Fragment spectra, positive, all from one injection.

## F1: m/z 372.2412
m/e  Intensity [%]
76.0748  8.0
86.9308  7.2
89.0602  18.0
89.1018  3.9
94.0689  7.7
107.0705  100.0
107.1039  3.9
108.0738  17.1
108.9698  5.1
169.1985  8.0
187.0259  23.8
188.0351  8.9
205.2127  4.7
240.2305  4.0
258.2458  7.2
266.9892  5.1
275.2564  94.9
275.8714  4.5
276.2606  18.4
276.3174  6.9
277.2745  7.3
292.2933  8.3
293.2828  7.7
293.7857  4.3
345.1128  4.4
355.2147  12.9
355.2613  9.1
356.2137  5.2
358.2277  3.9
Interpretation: [M+NH4]+ of C16H34O6S; a weak lead is 2-(2-dodecoxyethoxy)ethyl hydrogen sulfate, CCCCCCCCCCCCOCCOCCOS(=O)(=O)O or something close to it. Class: Organic sulfuric acids and derivatives. Eluted at 5.8 min.
Peaks: m/z 89.0602 C4H9O2+; m/z 107.0705 C4H11O3+; m/z 187.0259 C4H11O6S+ (loss of C12H27N); m/z 275.2564 C16H35O3+ (loss of H3NO3S); m/z 355.2147 C16H35O6S+ (loss of NH3)
Candidates for C16H34O6S [M+NH4]+, with the chance of each: 2-(2-dodecoxyethoxy)ethyl hydrogen sulfate, CCCCCCCCCCCCOCCOCCOS(=O)(=O)O: 0.63; not listed: 0.37

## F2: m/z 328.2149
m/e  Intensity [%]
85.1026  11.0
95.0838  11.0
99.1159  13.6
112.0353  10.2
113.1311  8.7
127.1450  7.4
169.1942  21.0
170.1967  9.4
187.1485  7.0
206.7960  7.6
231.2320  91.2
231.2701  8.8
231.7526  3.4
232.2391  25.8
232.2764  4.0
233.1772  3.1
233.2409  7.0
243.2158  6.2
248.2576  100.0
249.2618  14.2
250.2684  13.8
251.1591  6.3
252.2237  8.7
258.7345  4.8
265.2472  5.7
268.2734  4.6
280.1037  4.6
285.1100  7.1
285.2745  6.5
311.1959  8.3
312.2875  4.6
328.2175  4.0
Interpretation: Tentative composition C14H34NO5S+. Another ion of the same compound would help confirm this. Eluted at 5.5 min.

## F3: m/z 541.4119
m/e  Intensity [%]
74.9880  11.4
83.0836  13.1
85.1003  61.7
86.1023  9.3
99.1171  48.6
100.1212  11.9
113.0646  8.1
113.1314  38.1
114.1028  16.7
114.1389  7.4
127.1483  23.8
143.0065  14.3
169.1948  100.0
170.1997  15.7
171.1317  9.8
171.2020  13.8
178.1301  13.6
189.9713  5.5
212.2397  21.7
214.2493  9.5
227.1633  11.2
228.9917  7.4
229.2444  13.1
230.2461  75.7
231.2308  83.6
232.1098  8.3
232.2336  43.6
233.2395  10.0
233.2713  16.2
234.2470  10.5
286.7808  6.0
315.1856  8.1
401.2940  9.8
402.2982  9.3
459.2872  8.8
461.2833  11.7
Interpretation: Small ions: 169.1948 C12H25+, 127.1483 C9H19+, 113.1314 C8H17+, 99.1171 C7H15+, 85.1003 C6H13+. No formula scored well. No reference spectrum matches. Eluted at 5.5 min.

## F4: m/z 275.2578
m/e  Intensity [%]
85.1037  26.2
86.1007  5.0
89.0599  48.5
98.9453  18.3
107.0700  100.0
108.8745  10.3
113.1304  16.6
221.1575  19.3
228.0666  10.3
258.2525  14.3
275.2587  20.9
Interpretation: [M+H]+ of C16H34O3; a weak lead is 2-(2-dodecoxyethoxy)ethanol, CCCCCCCCCCCCOCCOCCO or something close to it. A better scan would help confirm this. Eluted at 5.7 min.
Peaks: m/z 107.0700 C4H11O3+ (loss of C12H24); m/z 275.2587 precursor
Candidates for C16H34O3 [M+H]+, with the chance of each: 2-(2-dodecoxyethoxy)ethanol, CCCCCCCCCCCCOCCOCCO: 0.52; not listed: 0.48

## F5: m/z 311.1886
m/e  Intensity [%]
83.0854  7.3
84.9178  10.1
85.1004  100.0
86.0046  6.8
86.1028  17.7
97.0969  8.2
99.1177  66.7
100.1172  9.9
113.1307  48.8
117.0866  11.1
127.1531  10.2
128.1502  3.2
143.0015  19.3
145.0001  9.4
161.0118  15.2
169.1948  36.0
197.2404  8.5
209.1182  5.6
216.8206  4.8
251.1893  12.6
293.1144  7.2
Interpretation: [M+H]+ of C14H30O5S; a weak lead is C12-ae1s (tentative), CCCCCCCCCCCCOCCOS(=O)(=O)O or something close to it. Another ion of the same compound would help confirm this. Eluted at 5.5 min.
Peaks: m/z 83.0854 C6H11+; m/z 85.1004 C6H13+; m/z 99.1177 C7H15+; m/z 143.0015 C2H7O5S+ (loss of C12H24); m/z 169.1948 C12H25+ (loss of C2H6O5S)

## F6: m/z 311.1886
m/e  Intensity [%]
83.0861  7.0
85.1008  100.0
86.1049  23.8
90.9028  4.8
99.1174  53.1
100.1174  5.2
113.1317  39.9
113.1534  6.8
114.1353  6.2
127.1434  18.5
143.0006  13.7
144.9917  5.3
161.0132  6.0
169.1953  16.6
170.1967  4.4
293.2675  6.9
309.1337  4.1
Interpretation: [M+H]+ of C14H30O5S; a weak lead is C12-ae1s (tentative), CCCCCCCCCCCCOCCOS(=O)(=O)O or something close to it. Another ion of the same compound would help confirm this. Eluted at 5.5 min.
Peaks: m/z 83.0861 C6H11+; m/z 85.1008 C6H13+; m/z 99.1174 C7H15+; m/z 113.1317 C8H17+ (loss of C6H14O5S); m/z 143.0006 C2H7O5S+ (loss of C12H24); m/z 169.1953 C12H25+ (loss of C2H6O5S)

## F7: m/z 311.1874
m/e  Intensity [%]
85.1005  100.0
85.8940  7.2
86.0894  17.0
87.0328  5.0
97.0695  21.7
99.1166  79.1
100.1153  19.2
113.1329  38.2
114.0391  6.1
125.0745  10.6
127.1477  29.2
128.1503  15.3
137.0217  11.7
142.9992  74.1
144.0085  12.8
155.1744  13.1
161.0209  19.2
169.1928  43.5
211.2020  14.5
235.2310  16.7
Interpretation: Small ions: 127.1477 C9H19+, 113.1329 C8H17+, 99.1166 C7H15+, 85.1005 C6H13+. No formula scored well. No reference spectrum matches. Eluted at 5.5 min.

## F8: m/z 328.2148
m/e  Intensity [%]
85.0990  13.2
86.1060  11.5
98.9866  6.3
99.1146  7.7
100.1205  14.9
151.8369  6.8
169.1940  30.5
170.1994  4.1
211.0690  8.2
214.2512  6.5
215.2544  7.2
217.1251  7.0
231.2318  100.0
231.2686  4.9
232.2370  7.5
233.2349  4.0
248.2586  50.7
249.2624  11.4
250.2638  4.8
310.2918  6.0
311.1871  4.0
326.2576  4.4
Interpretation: [M+NH4]+ of C14H30O5S; a weak lead is C12-ae1s (tentative), CCCCCCCCCCCCOCCOS(=O)(=O)O or something close to it. Another ion of the same compound would help confirm this. Eluted at 5.5 min.
Peaks: m/z 169.1940 C12H25+ (loss of C2H9NO5S); m/z 217.1251 C11H21O2S+ (loss of C3H13NO3); m/z 231.2318 C14H31O2+ (loss of H3NO3S); m/z 311.1871 C14H31O5S+ (loss of NH3)

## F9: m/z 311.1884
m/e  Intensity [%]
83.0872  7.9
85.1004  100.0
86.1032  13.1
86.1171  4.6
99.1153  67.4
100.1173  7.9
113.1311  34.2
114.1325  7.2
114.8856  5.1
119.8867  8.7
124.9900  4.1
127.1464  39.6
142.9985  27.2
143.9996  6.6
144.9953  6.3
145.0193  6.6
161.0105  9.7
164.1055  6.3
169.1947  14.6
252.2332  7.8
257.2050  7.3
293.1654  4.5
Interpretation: [M+H]+ of C14H30O5S; a weak lead is C12-ae1s (tentative), CCCCCCCCCCCCOCCOS(=O)(=O)O or something close to it. Class: Organic sulfuric acids and derivatives. Another ion of the same compound would help confirm this. Eluted at 5.6 min.
Peaks: m/z 85.1004 C6H13+; m/z 99.1153 C7H15+; m/z 113.1311 C8H17+ (loss of C6H14O5S); m/z 124.9900 C2H5O4S+ (loss of C12H26O); m/z 169.1947 C12H25+ (loss of C2H6O5S)

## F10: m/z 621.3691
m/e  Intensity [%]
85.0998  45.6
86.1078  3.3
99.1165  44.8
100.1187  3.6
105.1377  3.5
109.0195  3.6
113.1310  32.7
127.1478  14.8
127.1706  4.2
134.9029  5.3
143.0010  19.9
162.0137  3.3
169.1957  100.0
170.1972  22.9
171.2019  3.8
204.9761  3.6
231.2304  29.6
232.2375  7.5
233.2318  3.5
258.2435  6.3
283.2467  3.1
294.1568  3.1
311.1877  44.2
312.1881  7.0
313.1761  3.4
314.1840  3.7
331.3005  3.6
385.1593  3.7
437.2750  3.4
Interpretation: Tentative composition C28H61O10S2+. Class: Organic sulfuric acids and derivatives. Eluted at 5.6 min.
Peaks: m/z 85.0998 C6H13+; m/z 99.1165 C7H15+; m/z 113.1310 C8H17+; m/z 127.1478 C9H19+; m/z 143.0010 C2H7O5S+; m/z 169.1957 C12H25+; m/z 231.2304 C14H31O2+
Candidates for C14H30O5S [2M+H]+, with the chance of each: C12-ae1s (tentative), CCCCCCCCCCCCOCCOS(=O)(=O)O: 0.11; not listed: 0.89

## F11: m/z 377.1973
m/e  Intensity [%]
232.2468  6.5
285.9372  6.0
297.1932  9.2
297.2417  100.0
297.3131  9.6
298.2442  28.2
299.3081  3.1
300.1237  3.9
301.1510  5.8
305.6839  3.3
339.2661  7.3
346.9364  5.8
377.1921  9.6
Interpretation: C16H34NaO6S+; most likely C16H34O6S as [M+Na]+. No structure assigned. A better scan would help confirm this. Eluted at 5.7 min.
Peaks: m/z 297.2417 C16H34NaO3+ (loss of SO3); m/z 377.1921 precursor
Candidates for C16H34O6S [M+Na]+, with the chance of each: 2-(2-dodecoxyethoxy)ethyl hydrogen sulfate, CCCCCCCCCCCCOCCOCCOS(=O)(=O)O: 0.32; not listed: 0.68

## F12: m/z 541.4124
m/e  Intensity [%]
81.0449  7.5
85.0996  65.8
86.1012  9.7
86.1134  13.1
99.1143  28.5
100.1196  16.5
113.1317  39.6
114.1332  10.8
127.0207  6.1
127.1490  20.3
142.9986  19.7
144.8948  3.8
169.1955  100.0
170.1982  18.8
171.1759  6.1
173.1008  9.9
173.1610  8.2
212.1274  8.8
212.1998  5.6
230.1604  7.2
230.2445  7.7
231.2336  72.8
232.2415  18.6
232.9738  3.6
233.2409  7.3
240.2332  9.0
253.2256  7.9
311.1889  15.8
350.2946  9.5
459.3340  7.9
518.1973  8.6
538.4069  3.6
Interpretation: Small ions: 169.1955 C12H25+, 127.1490 C9H19+, 113.1317 C8H17+, 81.0449 C4H5N2+. No formula scored well. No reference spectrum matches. Eluted at 5.5 min.

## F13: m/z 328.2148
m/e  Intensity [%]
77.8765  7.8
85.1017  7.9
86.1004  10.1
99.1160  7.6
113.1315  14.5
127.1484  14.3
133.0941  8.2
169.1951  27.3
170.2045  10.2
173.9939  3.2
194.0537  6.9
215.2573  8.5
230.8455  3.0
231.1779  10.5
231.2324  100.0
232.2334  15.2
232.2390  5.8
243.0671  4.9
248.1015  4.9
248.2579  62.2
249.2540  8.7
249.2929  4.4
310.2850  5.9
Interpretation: [M+NH4]+ of C14H30O5S; a weak lead is C12-ae1s (tentative), CCCCCCCCCCCCOCCOS(=O)(=O)O or something close to it. Another ion of the same compound would help confirm this. Eluted at 5.6 min.
Peaks: m/z 85.1017 C6H13+; m/z 99.1160 C7H15+; m/z 113.1315 C8H17+; m/z 127.1484 C9H19+; m/z 169.1951 C12H25+ (loss of C2H9NO5S); m/z 231.1779 C13H27OS+ (loss of CH7NO4); m/z 231.2324 C14H31O2+ (loss of H3NO3S)

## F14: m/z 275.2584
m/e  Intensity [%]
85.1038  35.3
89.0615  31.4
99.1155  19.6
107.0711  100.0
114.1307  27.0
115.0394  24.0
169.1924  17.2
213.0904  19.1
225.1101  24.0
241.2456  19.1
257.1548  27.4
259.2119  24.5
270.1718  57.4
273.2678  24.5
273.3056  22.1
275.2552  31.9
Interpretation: Tentative composition C16H35O3+. Some main peaks are unassigned, so the spectrum may be mixed. Eluted at 5.7 min.

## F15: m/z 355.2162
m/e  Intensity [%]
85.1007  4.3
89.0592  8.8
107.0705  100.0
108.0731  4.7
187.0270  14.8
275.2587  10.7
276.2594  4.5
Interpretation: [M+H]+ of C16H34O6S; probably 2-(2-dodecoxyethoxy)ethyl hydrogen sulfate, CCCCCCCCCCCCOCCOCCOS(=O)(=O)O or a near isomer. Class: Organic sulfuric acids and derivatives. Eluted at 5.7 min.
Peaks: m/z 85.1007 C6H13+; m/z 89.0592 C4H9O2+; m/z 107.0705 C4H11O3+; m/z 187.0270 C4H11O6S+ (loss of C12H24); m/z 275.2587 C16H35O3+ (loss of SO3)
Candidates for C16H34O6S [M+H]+, with the chance of each: 2-(2-dodecoxyethoxy)ethyl hydrogen sulfate, CCCCCCCCCCCCOCCOCCOS(=O)(=O)O: 0.76; not listed: 0.24

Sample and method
Organism listed for the study: Homo sapiens
MS platform: maXis
Material: personal beauty product
Method: UPLC-Q-TOF maXis positive mode
Project: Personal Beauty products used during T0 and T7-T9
